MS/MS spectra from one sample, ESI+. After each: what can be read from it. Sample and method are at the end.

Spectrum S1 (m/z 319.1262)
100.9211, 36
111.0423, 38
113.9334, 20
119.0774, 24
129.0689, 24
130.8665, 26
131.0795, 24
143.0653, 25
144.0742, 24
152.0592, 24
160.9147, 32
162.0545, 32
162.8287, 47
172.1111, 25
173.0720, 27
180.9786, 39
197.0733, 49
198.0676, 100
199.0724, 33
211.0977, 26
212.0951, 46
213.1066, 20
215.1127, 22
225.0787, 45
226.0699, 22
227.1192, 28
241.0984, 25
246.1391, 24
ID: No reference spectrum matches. No confident formula. Low-mass fragments fit 172.1111 C12H14N+, 129.0689 C10H9+. Retention 311 s.

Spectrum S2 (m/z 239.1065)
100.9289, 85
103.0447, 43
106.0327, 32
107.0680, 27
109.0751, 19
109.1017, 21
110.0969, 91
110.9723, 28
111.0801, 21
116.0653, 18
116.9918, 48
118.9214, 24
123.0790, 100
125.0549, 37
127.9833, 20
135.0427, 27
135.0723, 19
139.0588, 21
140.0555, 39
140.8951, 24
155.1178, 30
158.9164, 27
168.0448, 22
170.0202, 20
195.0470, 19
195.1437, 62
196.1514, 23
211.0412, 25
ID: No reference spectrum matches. No confident formula. Low-mass fragments fit 110.0969 C7H12N+, 109.1017 C8H13+, 109.0751 C6H9N2+. Retention 315 s.

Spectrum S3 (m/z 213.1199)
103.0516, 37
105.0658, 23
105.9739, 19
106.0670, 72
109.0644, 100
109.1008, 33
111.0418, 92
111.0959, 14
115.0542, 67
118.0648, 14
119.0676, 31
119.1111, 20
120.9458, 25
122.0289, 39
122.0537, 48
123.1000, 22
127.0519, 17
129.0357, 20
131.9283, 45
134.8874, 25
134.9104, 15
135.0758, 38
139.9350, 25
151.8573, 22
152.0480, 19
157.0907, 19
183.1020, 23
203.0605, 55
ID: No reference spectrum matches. No confident formula. Low-mass fragments fit 105.0658 C3H9N2O2+. Retention 329 s.

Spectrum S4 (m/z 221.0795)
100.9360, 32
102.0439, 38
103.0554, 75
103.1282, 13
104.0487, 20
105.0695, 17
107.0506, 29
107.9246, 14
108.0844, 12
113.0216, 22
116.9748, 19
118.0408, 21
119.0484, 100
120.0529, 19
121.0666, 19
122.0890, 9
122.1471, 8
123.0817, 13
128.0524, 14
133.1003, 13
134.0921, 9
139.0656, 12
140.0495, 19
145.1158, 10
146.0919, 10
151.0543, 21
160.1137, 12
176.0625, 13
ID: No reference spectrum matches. No confident formula. Low-mass fragments fit 146.0919 C5H12N3O2+, 133.1003 C10H13+, 105.0695 C8H9+, 104.0487 C7H6N+. Retention 333 s.

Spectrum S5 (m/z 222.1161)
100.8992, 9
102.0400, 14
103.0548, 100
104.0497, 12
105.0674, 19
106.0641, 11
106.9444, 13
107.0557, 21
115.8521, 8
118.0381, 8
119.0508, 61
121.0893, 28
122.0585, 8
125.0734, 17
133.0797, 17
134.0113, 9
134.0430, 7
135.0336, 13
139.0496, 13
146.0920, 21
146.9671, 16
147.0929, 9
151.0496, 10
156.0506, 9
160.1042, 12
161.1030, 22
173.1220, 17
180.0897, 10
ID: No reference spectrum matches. No confident formula. Retention 352 s.

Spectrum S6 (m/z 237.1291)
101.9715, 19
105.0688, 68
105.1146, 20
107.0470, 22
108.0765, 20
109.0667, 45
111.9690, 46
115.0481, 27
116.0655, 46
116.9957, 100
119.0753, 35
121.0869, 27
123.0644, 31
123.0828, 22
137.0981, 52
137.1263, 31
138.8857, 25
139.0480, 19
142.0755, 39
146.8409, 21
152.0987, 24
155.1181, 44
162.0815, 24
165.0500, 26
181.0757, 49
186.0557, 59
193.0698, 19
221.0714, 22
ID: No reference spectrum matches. No confident formula. Low-mass fragments fit 105.0688 C8H9+. Retention 359 s.

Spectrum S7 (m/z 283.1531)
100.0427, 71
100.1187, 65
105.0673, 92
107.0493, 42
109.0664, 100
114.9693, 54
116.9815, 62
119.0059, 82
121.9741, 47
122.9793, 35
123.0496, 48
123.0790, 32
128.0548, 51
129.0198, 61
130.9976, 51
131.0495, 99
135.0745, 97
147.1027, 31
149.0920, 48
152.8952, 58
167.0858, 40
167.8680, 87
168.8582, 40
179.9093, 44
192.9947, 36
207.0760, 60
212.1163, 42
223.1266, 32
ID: Ion formula probably C15H23O5+. Some main peaks are unassigned, so the spectrum may be mixed. Retention 362 s.

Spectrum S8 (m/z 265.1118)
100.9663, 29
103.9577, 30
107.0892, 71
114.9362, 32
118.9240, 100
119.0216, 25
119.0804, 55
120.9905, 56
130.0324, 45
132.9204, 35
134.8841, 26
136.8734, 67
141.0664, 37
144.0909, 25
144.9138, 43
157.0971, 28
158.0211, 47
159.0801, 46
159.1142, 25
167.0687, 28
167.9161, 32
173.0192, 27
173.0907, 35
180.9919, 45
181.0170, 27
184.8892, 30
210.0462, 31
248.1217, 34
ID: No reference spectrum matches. No confident formula. Low-mass fragments fit 119.0804 C4H11N2O2+. Retention 392 s.

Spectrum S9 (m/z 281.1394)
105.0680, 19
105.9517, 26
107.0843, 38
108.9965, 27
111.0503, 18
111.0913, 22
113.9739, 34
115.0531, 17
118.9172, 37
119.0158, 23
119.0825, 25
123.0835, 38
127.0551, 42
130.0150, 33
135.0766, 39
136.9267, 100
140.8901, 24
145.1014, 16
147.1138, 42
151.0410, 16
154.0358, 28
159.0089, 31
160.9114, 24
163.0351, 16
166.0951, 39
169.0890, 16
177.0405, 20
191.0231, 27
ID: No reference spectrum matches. No confident formula. Low-mass fragments fit 145.1014 C11H13+, 115.0531 C9H7+, 111.0913 C6H11N2+. Retention 398 s.

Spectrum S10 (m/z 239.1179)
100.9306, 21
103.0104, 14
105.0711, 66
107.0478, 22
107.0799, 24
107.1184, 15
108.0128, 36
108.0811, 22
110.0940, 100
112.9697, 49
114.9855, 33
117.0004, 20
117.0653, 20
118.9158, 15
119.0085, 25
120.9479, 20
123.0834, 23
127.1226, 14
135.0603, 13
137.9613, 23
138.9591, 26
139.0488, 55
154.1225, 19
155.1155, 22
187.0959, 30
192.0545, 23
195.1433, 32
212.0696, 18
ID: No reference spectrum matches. No confident formula. Low-mass fragments fit 117.0653 C4H9N2O2+. Retention 411 s.

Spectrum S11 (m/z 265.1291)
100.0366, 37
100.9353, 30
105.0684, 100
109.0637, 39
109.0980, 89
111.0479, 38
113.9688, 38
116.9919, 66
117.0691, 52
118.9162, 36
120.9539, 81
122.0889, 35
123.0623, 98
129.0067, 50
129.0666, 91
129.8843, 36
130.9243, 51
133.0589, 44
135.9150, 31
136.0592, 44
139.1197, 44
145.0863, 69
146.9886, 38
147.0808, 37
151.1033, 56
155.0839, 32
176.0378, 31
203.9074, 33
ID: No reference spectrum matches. No confident formula. Low-mass fragments fit 145.0863 C7H13O3+, 117.0691 C9H9+. Retention 414 s.

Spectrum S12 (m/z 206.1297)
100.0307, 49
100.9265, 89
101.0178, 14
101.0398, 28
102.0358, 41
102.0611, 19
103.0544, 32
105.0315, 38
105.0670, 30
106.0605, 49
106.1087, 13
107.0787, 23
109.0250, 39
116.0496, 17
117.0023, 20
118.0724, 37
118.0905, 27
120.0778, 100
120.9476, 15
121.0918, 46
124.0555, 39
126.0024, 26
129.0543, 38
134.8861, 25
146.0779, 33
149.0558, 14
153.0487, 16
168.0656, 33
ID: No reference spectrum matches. No confident formula. Low-mass fragments fit 116.0496 C8H6N+, 103.0544 C8H7+. Retention 420 s.

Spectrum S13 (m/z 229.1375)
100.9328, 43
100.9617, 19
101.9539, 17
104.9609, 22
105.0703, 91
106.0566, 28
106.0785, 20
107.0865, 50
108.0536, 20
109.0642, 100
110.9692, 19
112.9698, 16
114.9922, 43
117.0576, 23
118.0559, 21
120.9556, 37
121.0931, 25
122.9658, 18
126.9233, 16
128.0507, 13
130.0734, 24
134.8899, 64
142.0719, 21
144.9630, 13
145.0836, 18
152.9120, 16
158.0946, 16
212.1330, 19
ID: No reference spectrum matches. No confident formula. Retention 432 s.

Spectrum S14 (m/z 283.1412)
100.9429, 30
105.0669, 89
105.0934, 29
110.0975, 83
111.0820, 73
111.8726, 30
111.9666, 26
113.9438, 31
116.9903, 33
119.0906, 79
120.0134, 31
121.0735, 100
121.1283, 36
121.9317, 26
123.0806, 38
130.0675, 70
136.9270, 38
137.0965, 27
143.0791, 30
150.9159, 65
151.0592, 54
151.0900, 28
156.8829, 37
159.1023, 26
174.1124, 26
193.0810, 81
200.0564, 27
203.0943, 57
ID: Ion formula probably C15H20N2NaO2+. Some main peaks are unassigned, so the spectrum may be mixed. Retention 433 s.

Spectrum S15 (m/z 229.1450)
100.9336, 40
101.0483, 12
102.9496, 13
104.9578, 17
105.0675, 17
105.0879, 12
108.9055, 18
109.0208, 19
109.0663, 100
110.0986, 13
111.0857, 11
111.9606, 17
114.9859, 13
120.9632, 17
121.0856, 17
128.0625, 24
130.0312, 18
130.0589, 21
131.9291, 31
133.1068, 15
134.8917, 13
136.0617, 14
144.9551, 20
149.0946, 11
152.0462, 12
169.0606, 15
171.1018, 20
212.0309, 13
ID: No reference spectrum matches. No confident formula. Low-mass fragments fit 171.1018 C9H15O3+, 121.0856 C5H13O3+. Retention 441 s.

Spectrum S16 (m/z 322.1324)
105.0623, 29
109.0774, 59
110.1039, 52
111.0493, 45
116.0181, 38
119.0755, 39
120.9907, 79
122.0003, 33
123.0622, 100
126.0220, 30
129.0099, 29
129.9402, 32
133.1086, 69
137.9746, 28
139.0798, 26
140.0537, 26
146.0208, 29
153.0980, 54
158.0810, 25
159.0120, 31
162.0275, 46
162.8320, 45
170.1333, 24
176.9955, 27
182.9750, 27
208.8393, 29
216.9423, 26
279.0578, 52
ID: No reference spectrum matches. No confident formula. Low-mass fragments fit 158.0810 C7H12NO3+. Retention 446 s.

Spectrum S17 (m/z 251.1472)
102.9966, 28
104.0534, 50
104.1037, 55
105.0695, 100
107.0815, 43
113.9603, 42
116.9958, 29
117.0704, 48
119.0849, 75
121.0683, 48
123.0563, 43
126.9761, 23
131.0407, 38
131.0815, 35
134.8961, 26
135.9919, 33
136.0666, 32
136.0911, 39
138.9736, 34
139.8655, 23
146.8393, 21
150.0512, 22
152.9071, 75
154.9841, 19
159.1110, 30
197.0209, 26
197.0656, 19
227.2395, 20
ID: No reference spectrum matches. No confident formula. Low-mass fragments fit 119.0849 C9H11+, 117.0704 C9H9+, 105.0695 C8H9+. Retention 465 s.

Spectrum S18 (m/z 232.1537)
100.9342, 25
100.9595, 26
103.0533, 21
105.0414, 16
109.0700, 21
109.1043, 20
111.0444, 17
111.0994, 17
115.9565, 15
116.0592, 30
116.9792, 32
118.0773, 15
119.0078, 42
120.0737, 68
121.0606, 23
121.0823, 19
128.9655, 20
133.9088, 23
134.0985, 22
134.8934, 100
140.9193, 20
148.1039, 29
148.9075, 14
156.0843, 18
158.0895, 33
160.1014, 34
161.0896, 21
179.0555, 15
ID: Ion formula probably C11H22NO4+. Some main peaks are unassigned, so the spectrum may be mixed. Retention 470 s.

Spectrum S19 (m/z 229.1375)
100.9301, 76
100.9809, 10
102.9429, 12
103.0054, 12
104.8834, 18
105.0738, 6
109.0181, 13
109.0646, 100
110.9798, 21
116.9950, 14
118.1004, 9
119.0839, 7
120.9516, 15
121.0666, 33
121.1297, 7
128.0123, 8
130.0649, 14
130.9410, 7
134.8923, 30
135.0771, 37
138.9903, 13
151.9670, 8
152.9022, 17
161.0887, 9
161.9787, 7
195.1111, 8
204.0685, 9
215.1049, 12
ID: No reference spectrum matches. No confident formula. Low-mass fragments fit 109.0646 C7H9O+. Retention 471 s.

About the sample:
Listed for the study as a whole: rat, mouse
Mass spectrometer: 6530 QTOF/MS
Preparation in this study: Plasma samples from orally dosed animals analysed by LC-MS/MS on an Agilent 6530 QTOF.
Sample metadata: material: plasma
Project: sildenafil oral dosing in vivo data at rat, mouse
Tags: sildenafil, in vivo, oral dosing, rat, mouse
